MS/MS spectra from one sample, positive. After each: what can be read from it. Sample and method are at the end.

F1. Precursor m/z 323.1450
71.049	2	C4H7O+
81.070	2	C6H9+
93.070	3	C7H9+
99.044	3	C5H7O2+
107.085	4	C8H11+
121.101	12
123.080	2
125.096	2
131.086	3	C10H11+
139.112	4	C9H15O+
149.096	9	C10H13O+
159.081	2	C11H11O+
167.107	10	C10H15O2+
177.091	3	C11H13O2+
185.117	5	C10H17O3+
195.101	3	C11H15O3+
251.127	3	C14H19O4+ (CH5NaO2 lost)
269.138	2	C14H21O5+ (CH3NaO lost)
287.149	2	C14H23O6+ (CHNa lost)
305.135	5	C15H22NaO5+ (H2O lost)
305.161	3
323.146	100	precursor
Result: Ion C15H24NaO6+, likely [M+Na]+ of C15H24O6; structure open. Confidence 0.81. RT = 113 s

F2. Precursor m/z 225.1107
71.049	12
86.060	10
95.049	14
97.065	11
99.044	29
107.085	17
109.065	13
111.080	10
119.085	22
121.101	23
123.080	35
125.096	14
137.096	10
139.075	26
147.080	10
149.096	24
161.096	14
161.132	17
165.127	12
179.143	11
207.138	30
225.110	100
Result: Neutral losses: CH2O2 + H2O to 161.096. Low-mass fragments fit 119.085 C9H11+, 107.085 C8H11+, 86.060 C4H8NO+. No confident formula. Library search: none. RT = 114 s

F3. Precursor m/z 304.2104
95.049	26	C6H7O+
99.044	89	C5H7O2+
107.085	22	C8H11+
109.065	25	C7H9O+
111.081	22	C7H11O+
123.044	36	C7H7O2+
123.081	28
125.060	28	C7H9O2+
135.080	21
137.060	100	C8H9O2+
141.091	27	C8H13O2+
151.039	57	C8H7O3+
163.112	26	C11H15O+
181.050	32
205.122	22	C13H17O2+ (C2H13NO3 lost)
223.133	64	C13H19O3+ (C2H11NO2 lost)
241.143	35	C13H21O4+ (C2H9NO lost)
247.026	40
250.116	22
251.127	41
268.126	59
269.135	34
Result: Tentative composition C15H30NO5+. This ion alone may not settle the call. Confidence 0.56. RT = 115 s

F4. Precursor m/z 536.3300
59.050	4
73.029	5	C3H5O2+
73.065	4
87.044	100	C4H7O2+
88.047	4
89.060	39	C4H9O2+
95.049	5	C6H7O+
113.060	20	C6H9O2+
117.091	4
131.070	12	C6H11O3+
133.086	17
137.060	11	C8H9O2+
138.063	5
157.086	4	C8H13O3+
167.070	3
175.096	4	C8H15O4+
177.113	5	C8H17O4+
181.050	18	C9H9O4+
194.082	4	C10H12NO3+
195.102	5	C11H15O3+
307.115	3
447.346	3
Result: Ion C22H50NO13+, likely [M+NH4]+ of C22H46O13; structure open. Confidence 0.81. RT = 116 s

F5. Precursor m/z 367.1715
83.049	1	C5H7O+
93.070	1	C7H9+
95.049	1	C6H7O+
97.065	1	C6H9O+
99.044	2	C5H7O2+
109.065	2	C7H9O+
123.080	1
125.060	1	C7H9O2+
125.096	1
153.091	1	C9H13O2+
165.090	1	C10H13O2+
167.069	1	C7H12NaO3+
189.112	1	C9H17O4+
211.095	1	C9H16NaO4+
234.124	3
251.125	1	C12H20NaO4+
267.157	4	C13H24NaO4+
309.167	2	C15H26NaO5+ (C2H2O2 lost)
349.162	4	C17H26NaO6+ (H2O lost)
349.200	3
350.163	1
367.172	100	precursor
Result: Tentative composition C17H28NaO7+. This scan alone may not settle the call. Confidence 0.72. RT = 116 s

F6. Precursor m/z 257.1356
71.049	2	C4H7O+
85.065	2	C5H9O+
93.070	2	C7H9+
95.049	2	C6H7O+
95.085	3	C7H11+
97.065	3	C6H9O+
99.044	7	C5H7O2+
111.080	28	C7H11O+
112.084	2
117.054	2	C5H9O3+
119.085	2	C9H11+
121.101	3
123.080	2
137.096	2	C9H13O+
141.091	3	C8H13O2+
153.091	2	C9H13O2+
163.112	2	C11H15O+ (H7NaO4 lost)
179.107	2	C11H15O2+ (H7NaO3 lost)
181.122	2	C11H17O2+ (H5NaO3 lost)
221.153	3
223.096	2
257.136	100	precursor
Result: Tentative composition C11H22NaO5+. This ion alone may not settle the call. Confidence 0.72. RT = 116 s

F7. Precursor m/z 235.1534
55.055	30	C4H7+
57.034	4	C3H5O+
67.055	9	C5H7+
69.034	7	C4H5O+
69.070	7	C5H9+
79.054	21	C6H7+
81.070	12	C6H9+
83.049	3
83.086	31	C6H11+
84.089	2
87.044	2
97.101	100	C7H13+
98.104	8
107.085	31	C8H11+
108.089	3
125.096	100
126.099	10
143.107	26	C8H15O2+ (C3H8O3 lost)
144.110	3
150.128	4
217.143	46	C11H21O4+ (H2O lost)
218.147	7
Result: A weak lead: MG 8:0;O, C11H22O5, [M+H]+. Confidence 0.77. RT = 117 s

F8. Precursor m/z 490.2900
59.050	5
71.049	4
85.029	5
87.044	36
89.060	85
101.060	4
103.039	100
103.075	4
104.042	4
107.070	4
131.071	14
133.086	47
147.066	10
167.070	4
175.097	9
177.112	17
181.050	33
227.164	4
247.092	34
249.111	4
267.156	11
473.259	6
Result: Low-mass fragments fit 103.039 C4H7O3+, 89.060 C4H9O2+, 87.044 C4H7O2+, 85.029 C4H5O2+. Ranked ion formulas (unconfirmed): C26H40N3O6+ (score 0.12, explains 94%). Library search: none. RT = 117 s

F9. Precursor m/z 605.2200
89.060	5	C4H9O2+
137.060	5	C8H9O2+
140.068	3
151.039	12	C8H7O3+
153.055	3	C8H9O3+
161.060	3	C10H9O2+
167.070	5	C9H11O3+
179.071	17	C10H11O3+
181.050	10	C9H9O4+
193.086	4	C11H13O3+
221.081	4	C12H13O4+
249.112	5	C14H17O4+
251.119	3
267.156	4	C13H24NaO4+
287.079	3
305.136	5	C15H22NaO5+
307.116	3
307.152	4	C15H24NaO5+
321.131	14
325.812	3
351.179	3
605.221	100	precursor
Result: Tentatively Lyoniresinol 9'-glucoside, COc1cc(C2c3c(cc(OC)c(O)c3OC)CC(CO)C2COC2OC(CO)C(O)C(O)C2O)cc(OC)c1O or a related isomer (C28H38O13, [M+Na]+). Confidence 0.52. RT = 118 s.
Ranked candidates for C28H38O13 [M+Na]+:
Lyoniresinol 9'-glucoside, COc1cc(C2c3c(cc(OC)c(O)c3OC)CC(CO)C2COC2OC(CO)C(O)C(O)C2O)cc(OC)c1O (35%)
Lyoniresinol 9-glucoside, COc1cc(C2c3c(cc(OC)c(O)c3OC)CC(COC3OC(CO)C(O)C(O)C3O)C2CO)cc(OC)c1O (5%)
something else (60%)

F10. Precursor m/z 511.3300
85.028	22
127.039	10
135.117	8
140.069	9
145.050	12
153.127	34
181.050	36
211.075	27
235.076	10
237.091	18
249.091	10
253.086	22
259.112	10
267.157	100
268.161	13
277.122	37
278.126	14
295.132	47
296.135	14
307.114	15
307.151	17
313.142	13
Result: Low-mass fragments fit 135.117 C10H15+, 85.028 C4H5O2+. No confident formula. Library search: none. RT = 119 s

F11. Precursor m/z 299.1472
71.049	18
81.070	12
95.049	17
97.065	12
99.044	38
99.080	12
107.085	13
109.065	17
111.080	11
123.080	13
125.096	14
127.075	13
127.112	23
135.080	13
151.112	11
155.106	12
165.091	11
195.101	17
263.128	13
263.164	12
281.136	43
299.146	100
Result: Neutral losses: H2O to 281.136, 2 H2O to 263.128. Low-mass fragments fit 107.085 C8H11+, 81.070 C6H9+. No confident formula. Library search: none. RT = 119 s

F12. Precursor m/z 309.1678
71.049	7	C4H7O+
85.029	6	C4H5O2+
93.070	8	C7H9+
95.049	8	C6H7O+
95.086	8	C7H11+
97.065	7	C6H9O+
99.044	15	C5H7O2+
107.085	7	C8H11+
109.065	10	C7H9O+
109.101	7	C8H13+
111.080	8	C7H11O+
119.086	6	C9H11+
123.080	11
125.060	7	C7H9O2+
125.096	11
149.096	7	C10H13O+
163.112	7	C11H15O+
167.070	7	C9H11O3+
251.125	7	C12H20NaO4+ (C3H6O lost)
291.121	6
291.158	11	C15H24NaO4+ (H2O lost)
309.167	100	precursor
Result: Tentative composition C15H26NaO5+. Confidence 0.64. RT = 119 s

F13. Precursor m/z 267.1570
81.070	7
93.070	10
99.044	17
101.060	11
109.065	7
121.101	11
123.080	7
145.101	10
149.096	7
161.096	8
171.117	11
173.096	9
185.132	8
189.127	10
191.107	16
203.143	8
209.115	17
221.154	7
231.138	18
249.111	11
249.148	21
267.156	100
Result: Neutral losses: H2O to 249.148. Low-mass fragments fit 81.070 C6H9+. No confident formula. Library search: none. RT = 120 s

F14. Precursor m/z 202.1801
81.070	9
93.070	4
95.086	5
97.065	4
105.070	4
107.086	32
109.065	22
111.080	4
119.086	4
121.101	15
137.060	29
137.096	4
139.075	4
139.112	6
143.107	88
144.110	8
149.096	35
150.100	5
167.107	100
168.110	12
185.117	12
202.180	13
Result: Ion formula C11H24NO2+; adduct and structure open. Some main peaks are unassigned, so the spectrum may be mixed. RT = 121 s

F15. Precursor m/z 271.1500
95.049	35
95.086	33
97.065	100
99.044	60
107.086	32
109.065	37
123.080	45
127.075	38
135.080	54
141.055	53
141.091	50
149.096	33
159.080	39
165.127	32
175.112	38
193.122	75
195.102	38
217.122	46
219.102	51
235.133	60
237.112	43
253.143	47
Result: Low-mass fragments fit 107.086 C8H11+, 95.086 C7H11+. No confident formula. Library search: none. RT = 121 s

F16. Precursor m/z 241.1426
71.049	12	C4H7O+
83.049	3
99.044	100	C5H7O2+
100.047	6
107.085	31	C8H11+
108.089	3
125.096	38
126.099	3
143.107	5	C8H15O2+ (C5H6O2 lost)
165.091	2
Result: Ion C13H21O4+, likely [M+H]+ of C13H20O4; structure open. Confidence 0.85. RT = 121 s.
Ranked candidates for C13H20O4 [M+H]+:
6,6-dimethylundecane-2,5,7,10-tetrone, CC(=O)CCC(=O)C(C)(C)C(=O)CCC(C)=O (in silico) (13%)
tridecane-2,5,9,12-tetrone, CC(=O)CCC(=O)CCCC(=O)CCC(C)=O (8%)
CC12CCC3(OO1)C(C)(C)CCC(=O)C3(C)O2 (3%)
something else (76%)

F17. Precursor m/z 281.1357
71.049	4	C4H7O+
95.049	2	C6H7O+
99.044	15	C5H7O2+
107.085	2	C8H11+
108.044	4
109.065	3	C7H9O+
111.080	2	C7H11O+
123.080	2
126.055	4
127.112	3	C8H15O+
135.080	3
137.096	2	C9H13O+
139.037	19	C5H8NaO3+
161.096	2	C11H13O+
165.089	19	C8H14NaO2+
177.091	2	C11H13O2+
195.102	2	C11H15O3+ (C2H7NaO2 lost)
203.106	2	C13H15O2+ (H7NaO3 lost)
245.117	2
263.127	4	C13H20NaO4+ (H2O lost)
263.163	2
281.135	100	precursor
Result: Ion C13H22NaO5+, likely [M+Na]+ of C13H22O5; structure open. Confidence 0.81. RT = 122 s

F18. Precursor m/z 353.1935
81.070	1	C6H9+
83.049	1	C5H7O+
85.065	1	C5H9O+
93.070	1	C7H9+
95.049	1	C6H7O+
95.085	1	C7H11+
97.065	1	C6H9O+
99.044	2	C5H7O2+
101.060	1	C5H9O2+
107.085	1	C8H11+
109.065	2	C7H9O+
109.101	1	C8H13+
111.081	1	C7H11O+
121.065	1	C8H9O+
121.101	1
123.080	2
125.096	1
139.111	1	C9H15O+
165.091	1	C10H13O2+
335.146	1
335.183	2	C17H28NaO5+ (H2O lost)
353.194	100	precursor
Result: Tentative composition C17H30NaO6+. This scan alone may not settle the call. Confidence 0.78. RT = 122 s

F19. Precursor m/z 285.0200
68.050	4
70.065	5	C4H8N+
81.070	5	C6H9+
92.049	16	C6H6N+
95.085	10
99.044	3
108.044	35	C6H6NO+
109.048	2
110.060	3
112.087	3
123.080	19
129.054	8
130.017	3
141.091	42
156.011	100	C6H6NO2S+
157.015	7
173.096	3
215.107	2
233.117	2
251.127	3
269.138	3
285.020	12	precursor
Result: Tentatively Sulfachloropyridazine, Nc1ccc(S(=O)(=O)Nc2ccc(Cl)nn2)cc1 (C10H9ClN4O2S, [M+H]+). Confidence 0.50. RT = 123 s.
Ranked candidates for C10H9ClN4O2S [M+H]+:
Sulfachloropyridazine, Nc1ccc(S(=O)(=O)Nc2ccc(Cl)nn2)cc1 (50%)
Sulfaclozine, Nc1ccc(S(=O)(=O)Nc2cncc(Cl)n2)cc1 (13%)
something else (37%)

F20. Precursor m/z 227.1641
69.034	14	C4H5O+
71.049	41	C4H7O+
85.065	15	C5H9O+
93.070	21	C7H9+
95.085	18	C7H11+
99.044	34	C5H7O2+
99.080	45	C6H11O+
107.085	22	C8H11+
109.101	29	C8H13+
116.071	13
121.101	31
123.080	79
125.096	19
127.075	27	C7H11O2+
133.101	27
149.096	14	C10H13O+ (C3H10O2 lost)
151.112	100	C10H15O+ (C3H8O2 lost)
167.070	13
169.122	14	C10H17O2+ (C3H6O lost)
173.132	23	C13H17+ (3 H2O lost)
191.143	33	C13H19O+ (2 H2O lost)
209.154	65	C13H21O2+ (H2O lost)
Result: Ion C13H23O3+, likely [M+H]+ of C13H22O3; structure open. Confidence 0.88. RT = 124 s.
Ranked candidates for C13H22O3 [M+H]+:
6,6-dimethyl-2,5,10-undecanetrione, CC(=O)CCCC(C)(C)C(=O)CCC(C)=O (12%)
something else (88%)

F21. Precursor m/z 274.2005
81.070	68	C6H9+
86.060	68	C4H8NO+
95.086	65	C7H11+
99.044	71	C5H7O2+
107.085	68	C8H11+
109.065	66	C7H9O+
111.080	83	C7H11O+
119.085	69	C9H11+
123.080	66
133.101	65
135.080	59
147.117	66	C11H15+
153.091	74
165.091	52
169.086	53
175.112	71	C12H15O+ (C2H13NO3 lost)
179.107	63	C11H15O2+ (C3H13NO2 lost)
183.101	62
189.127	69	C13H17O+ (CH11NO3 lost)
221.117	92
239.127	100
257.136	55
Result: Ion C14H28NO4+, likely [M]+ of C14H28NO4; structure open. This scan alone may not settle the call. Confidence 0.78. RT = 125 s.
Ranked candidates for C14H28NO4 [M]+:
2-(8-carboxyoctanoyloxy)ethyl-trimethylazanium, C[N+](C)(C)CCOC(=O)CCCCCCCC(=O)O (in silico) (10%)
something else (90%)

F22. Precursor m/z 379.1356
59.050	13	C3H7O+
71.049	7	C4H7O+
81.070	8	C6H9+
95.049	12	C6H7O+
95.086	8	C7H11+
99.044	12	C5H7O2+
107.086	9	C8H11+
109.065	10	C7H9O+
121.065	7	C8H9O+
123.080	10
125.096	9
163.075	8	C10H11O2+
167.070	30	C9H11O3+
179.070	23	C10H11O3+
181.050	83	C9H9O4+
181.085	13	C10H13O3+
182.053	8
193.086	8	C11H13O3+
207.065	100	C11H11O4+
208.069	13
301.106	10	C17H17O5+ (C2H6O3 lost)
333.134	12	C18H21O6+ (CH2O2 lost)
Result: Tentative composition C19H23O8+. Confidence 0.69. RT = 126 s

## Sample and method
Organism or sample type: Homo sapiens
Mass spectrometer: Q Exactive
Sample metadata: method: C18 reverse phase, positive ESI, Q Exactive; extract: ethanol-water (9:1); material: oral cavity swab; time: day 4
Keywords: SEED, untargeted metabolomics, fecal
Repository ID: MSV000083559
